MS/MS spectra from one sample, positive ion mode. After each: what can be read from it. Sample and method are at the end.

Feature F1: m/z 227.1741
pk 86.0963 1.00 C5H12N+
pk 154.1586 0.36 C10H20N+ (C2H3NO2 lost)
pk 114.0921 0.17 C6H12NO+
pk 69.0701 0.08 C5H9+
Interpretation: [M+H]+ of C12H22N2O2; a weak lead is Cyclo(L-leucyl-leucyl), CC(C)CC1NC(=O)C(CC(C)C)NC1=O or something close to it. Class: Carboxylic acids and derivatives. Retention time: 187 s.
Ranked candidates for C12H22N2O2 [M+H]+: Cyclo(L-leucyl-leucyl), CC(C)CC1NC(=O)C(CC(C)C)NC1=O 0.50; Cyclo-(Leu-Ile), CCC(C)C1N=C(O)C(CC(C)C)N=C1O 0.04; not listed 0.46

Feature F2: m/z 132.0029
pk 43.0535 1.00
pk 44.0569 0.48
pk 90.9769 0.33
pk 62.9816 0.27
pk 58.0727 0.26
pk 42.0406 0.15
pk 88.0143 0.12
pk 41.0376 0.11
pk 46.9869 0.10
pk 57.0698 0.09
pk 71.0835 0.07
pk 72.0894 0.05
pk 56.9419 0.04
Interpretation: Probably not a sample metabolite as such: salt cluster ion, C3H4NO2Na2+. A better scan would help confirm this. Retention time: 187 s.

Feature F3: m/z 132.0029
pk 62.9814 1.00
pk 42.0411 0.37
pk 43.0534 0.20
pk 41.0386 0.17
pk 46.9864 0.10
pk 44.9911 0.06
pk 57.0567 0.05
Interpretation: Probably not a sample metabolite as such: salt cluster ion, C3H4NO2Na2+. A better scan would help confirm this. Retention time: 187 s.

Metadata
Source: Phaeobacter piscinae
Mass spectrometer: 6540 Q-TOF LC/MS
Strain: S26
Time: 17 h
Genome: PRJNA266107
Project: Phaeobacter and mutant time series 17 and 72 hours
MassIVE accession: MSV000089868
